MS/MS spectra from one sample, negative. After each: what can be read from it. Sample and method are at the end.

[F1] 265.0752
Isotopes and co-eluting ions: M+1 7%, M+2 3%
59.014 100 C2H3O2-
79.958 8
96.960 19 HO4S-
117.935 4
176.076 4
Assignment: Ion formula probably C10H17O6S-. A better scan would help confirm this. Observed at 2 s. Energy setting: 77.

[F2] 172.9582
76.970 35 CHO2S- (CH4O3S lost)
91.031 5
129.864 5
136.938 7 C2HO3S2- (2 H2O lost)
146.037 5
154.948 100 C2H3O4S2- (H2O lost)
163.186 5
172.959 6 C2H5O5S2- (precursor)
Assignment: The ion is C2H5O5S2-. A better scan would help confirm this. The spectrum may be mixed. Observed at 3 s. Energy setting: 77.

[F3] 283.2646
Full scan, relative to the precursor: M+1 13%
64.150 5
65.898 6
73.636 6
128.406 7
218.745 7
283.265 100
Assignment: The ion is C18H35O2-. A better scan would help confirm this. Observed at 3 s. Energy setting: 77.

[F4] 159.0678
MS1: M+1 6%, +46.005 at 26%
63.938 18
65.015 25 C3HN2- (C5H6N2 lost)
106.041 31 C5H4N3- (C3H3N lost)
114.950 19
116.929 27
118.042 24 C6H4N3- (C2H3N lost)
119.050 24 C6H5N3-•
123.902 32
132.057 80 C7H6N3- (HCN lost)
155.151 15
159.068 100 C8H7N4- (precursor)
Assignment: Ion C8H7N4-, likely [M-H]- of C8H8N4; structure open. Observed at 4 s. Energy setting: 77.

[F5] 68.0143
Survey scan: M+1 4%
50.004 61 C3N- (H2O lost)
60.819 3
68.014 100 C3H2NO- (precursor)
Assignment: Ion C3H2NO-, likely [M-H]- of C3H3NO; structure open. A better scan would help confirm this. Observed at 4 s. Energy setting: 77.

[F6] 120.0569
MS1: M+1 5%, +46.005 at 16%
41.015 4
60.983 2
61.988 9
65.015 2 C3HN2- (C3H5N lost)
65.998 1
79.030 5 C4H3N2- (C2H3N lost)
105.033 2 C5H3N3-•
120.057 100 C6H6N3- (precursor)
Assignment: The ion is C6H6N3-. Observed at 4 s. Energy setting: 77.

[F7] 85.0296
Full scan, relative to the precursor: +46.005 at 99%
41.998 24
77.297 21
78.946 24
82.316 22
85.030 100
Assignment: The ion is C4H5O2-. A better scan would help confirm this. Observed at 4 s. Energy setting: 77.

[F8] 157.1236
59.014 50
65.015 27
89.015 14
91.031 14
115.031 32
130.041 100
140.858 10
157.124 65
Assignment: Ion C9H17O2-, likely [M-H]- of C9H18O2; structure open. The spectrum may be mixed. Observed at 5 s. Energy setting: 77.

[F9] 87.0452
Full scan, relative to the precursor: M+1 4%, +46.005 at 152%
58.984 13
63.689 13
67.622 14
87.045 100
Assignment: Ion formula probably C4H7O2-. A better scan would help confirm this. Observed at 5 s. Energy setting: 77.

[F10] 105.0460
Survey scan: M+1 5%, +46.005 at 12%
40.019 8 C2H2N- (C4H3N lost)
40.326 4
64.020 17 C4H2N- (C2H3N lost)
64.761 5
65.156 4
65.430 4
105.046 100 C6H5N2- (precursor)
Assignment: The ion is C6H5N2-. Observed at 6 s. Energy setting: 77.
Ranked candidates for C6H6N2 [M-H]-: hex-3-enedinitrile, N#CCC=CCC#N (5%); 3-methylpent-2-enedinitrile, CC(=CC#N)CC#N (5%); something else (90%)

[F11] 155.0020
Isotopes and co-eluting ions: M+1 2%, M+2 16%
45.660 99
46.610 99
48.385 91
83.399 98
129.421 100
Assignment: Ion formula probably C3H7O5S-. A better scan would help confirm this. Observed at 6 s. Energy setting: 77.

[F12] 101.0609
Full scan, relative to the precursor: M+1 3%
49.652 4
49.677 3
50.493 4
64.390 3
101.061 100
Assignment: The ion is C5H9O2-. A better scan would help confirm this. Observed at 6 s. Energy setting: 77.

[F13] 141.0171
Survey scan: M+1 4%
59.014 100 C2H3O2- (C2H3NaO2 lost)
Assignment: Ion formula probably C4H6NaO4-. Another ion of the same compound would help confirm this. Observed at 7 s. Energy setting: 77.

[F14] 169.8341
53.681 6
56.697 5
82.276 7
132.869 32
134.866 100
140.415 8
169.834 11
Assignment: Likely inorganic or metal-containing ion. A better scan would help confirm this. Observed at 7 s. Energy setting: 77.

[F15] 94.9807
41.999 6
68.014 6
76.970 100 CHO2S- (H2O lost)
94.981 60 CH3O3S- (precursor)
Assignment: The ion is CH3O3S-. A better scan would help confirm this. Observed at 7 s. Energy setting: 77.
Ranked candidates for CH4O3S [M-H]-: Methanesulfonic acid, CS(=O)(=O)O (23%); C=S(=O)(O)O (3%); something else (74%)

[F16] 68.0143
50.004 61 C3N- (H2O lost)
65.999 3
68.014 100 C3H2NO- (precursor)
Assignment: Ion C3H2NO-, likely [M-H]- of C3H3NO; structure open. A better scan would help confirm this. Observed at 7 s. Energy setting: 77.
Ranked candidates for C3H3NO [M-H]-: 2-aminocycloprop-2-en-1-one, Nc1cc1=O (12%); Propiolamide, C#CC(N)=O (5%); 2-hydroxyprop-2-enenitrile, C=C(O)C#N (3%); something else (80%)

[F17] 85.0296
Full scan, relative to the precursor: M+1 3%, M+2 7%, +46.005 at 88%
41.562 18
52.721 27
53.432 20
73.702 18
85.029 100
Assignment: The ion is C4H5O2-. A better scan would help confirm this. Observed at 8 s. Energy setting: 77.

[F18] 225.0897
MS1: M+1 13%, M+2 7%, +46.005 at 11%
55.069 75
65.014 82 C3HN2-
140.061 86
171.067 79 C9H7N4- (C2H2N2 lost)
198.079 100 C10H8N5- (HCN lost)
210.908 66
225.088 92 C11H9N6- (precursor)
Assignment: Ion formula probably C11H9N6-. Observed at 9 s. Energy setting: 77.
Ranked candidates for C11H10N6 [M-H]-: 5-amino-1-(2-aminophenyl)imidazole-4-carboximidoyl cyanide, N#CC(=N)c1ncn(-c2ccccc2N)c1N (12%); N#CC(N)=C(C#N)N=CNc1ccccc1N (3%); something else (85%)

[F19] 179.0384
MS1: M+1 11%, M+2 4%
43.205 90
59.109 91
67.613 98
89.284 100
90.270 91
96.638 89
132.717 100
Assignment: Ion formula probably C6H11O4S-. A better scan would help confirm this. Some main peaks are unassigned, so the spectrum may be mixed. Observed at 9 s. Energy setting: 77.

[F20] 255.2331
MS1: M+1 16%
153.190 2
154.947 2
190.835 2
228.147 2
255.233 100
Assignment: The ion is C16H31O2-. Observed at 10 s. Energy setting: 77.

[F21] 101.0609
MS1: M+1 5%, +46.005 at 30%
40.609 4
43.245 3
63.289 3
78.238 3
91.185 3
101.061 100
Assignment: The ion is C5H9O2-. A better scan would help confirm this. Observed at 10 s. Energy setting: 77.

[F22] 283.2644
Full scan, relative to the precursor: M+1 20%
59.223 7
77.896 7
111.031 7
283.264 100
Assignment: The ion is C18H35O2-. A better scan would help confirm this. Observed at 10 s. Energy setting: 77.

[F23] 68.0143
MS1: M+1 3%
44.548 3
47.419 3
50.004 47 C3N- (H2O lost)
58.414 3
68.014 100 C3H2NO- (precursor)
Assignment: Ion C3H2NO-, likely [M-H]- of C3H3NO; structure open. A better scan would help confirm this. Observed at 11 s. Energy setting: 77.

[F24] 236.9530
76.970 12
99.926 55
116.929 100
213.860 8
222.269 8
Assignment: Likely inorganic or metal-containing ion. A better scan would help confirm this. Observed at 12 s. Energy setting: 77.

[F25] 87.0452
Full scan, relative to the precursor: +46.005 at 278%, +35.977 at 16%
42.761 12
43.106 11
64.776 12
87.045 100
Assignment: Ion formula probably C4H7O2-. A better scan would help confirm this. Observed at 12 s. Energy setting: 77.

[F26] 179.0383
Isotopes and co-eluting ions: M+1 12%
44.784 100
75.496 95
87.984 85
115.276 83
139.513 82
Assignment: Ion formula probably C6H11O4S-. A better scan would help confirm this. Some main peaks are unassigned, so the spectrum may be mixed. Observed at 13 s. Energy setting: 77.

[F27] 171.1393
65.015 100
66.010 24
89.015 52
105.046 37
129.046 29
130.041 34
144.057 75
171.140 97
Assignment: Ion C10H19O2-, likely [M-H]- of C10H20O2; structure open. Some main peaks are unassigned, so the spectrum may be mixed. The spectrum may be mixed. Observed at 13 s. Energy setting: 77.

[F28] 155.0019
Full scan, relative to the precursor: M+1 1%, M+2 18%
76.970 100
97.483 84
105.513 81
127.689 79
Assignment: The ion is C3H7O5S-. A better scan would help confirm this. Observed at 13 s. Energy setting: 77.

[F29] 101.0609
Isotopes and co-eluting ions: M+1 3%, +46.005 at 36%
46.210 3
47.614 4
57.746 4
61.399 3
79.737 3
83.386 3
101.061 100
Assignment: Ion formula probably C5H9O2-. A better scan would help confirm this. Observed at 14 s. Energy setting: 77.

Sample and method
Source: Escherichia coli
Instrument: Thermo Orbitrap Exploris 240
Sample metadata: strain: clinical isolate; dose: 4x MIC; time: 2 h; material: bacterial cell pellet
Title: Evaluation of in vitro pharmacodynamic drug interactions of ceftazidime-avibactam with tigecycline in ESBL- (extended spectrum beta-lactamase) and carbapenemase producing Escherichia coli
